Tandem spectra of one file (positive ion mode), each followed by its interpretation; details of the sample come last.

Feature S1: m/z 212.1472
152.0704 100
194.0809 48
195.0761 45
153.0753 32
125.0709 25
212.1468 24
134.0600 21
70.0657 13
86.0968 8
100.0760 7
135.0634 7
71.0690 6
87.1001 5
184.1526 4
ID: Tentatively Cyclo(proline-leucine), CC(C)CC1NC(=O)C2CCCN2C1=O or a related isomer (C11H18N2O2, [M+H]+). Likely class: Carboxylic acids and derivatives. The selected precursor is its M+1 isotope peak. Estimated probability 0.52. Elutes at 0.3 min.

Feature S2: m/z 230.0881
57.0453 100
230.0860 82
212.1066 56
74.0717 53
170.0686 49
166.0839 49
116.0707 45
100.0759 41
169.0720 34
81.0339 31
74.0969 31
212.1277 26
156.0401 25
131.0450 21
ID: Low-mass fragments fit 169.0720 C6H9N4O2+, 74.0717 C2H8N3+. Formula: undetermined. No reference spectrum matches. Elutes at 0.3 min.

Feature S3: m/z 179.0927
137.0821 100 C6H9N4+
95.0607 37 C5H7N2+
59.0498 19 C3H7O+
119.0854 13
161.0952 12
174.9843 10
179.0908 10 C8H11N4O+ (precursor)
120.0555 5 C6H6N3+
68.0499 4 C4H6N+
110.0710 4 C5H8N3+
88.0215 4
ID: Likely formula C8H10N4O ([M+H]+, ion C8H11N4O+). Estimated probability 0.89. Elutes at 0.2 min.

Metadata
Organism: Streptomyces sp.
Mass spectrometer: Q Exactive HF
Project: Tuebingen Natural Product discover Class
Keywords: Natural compounds, Streptomyces
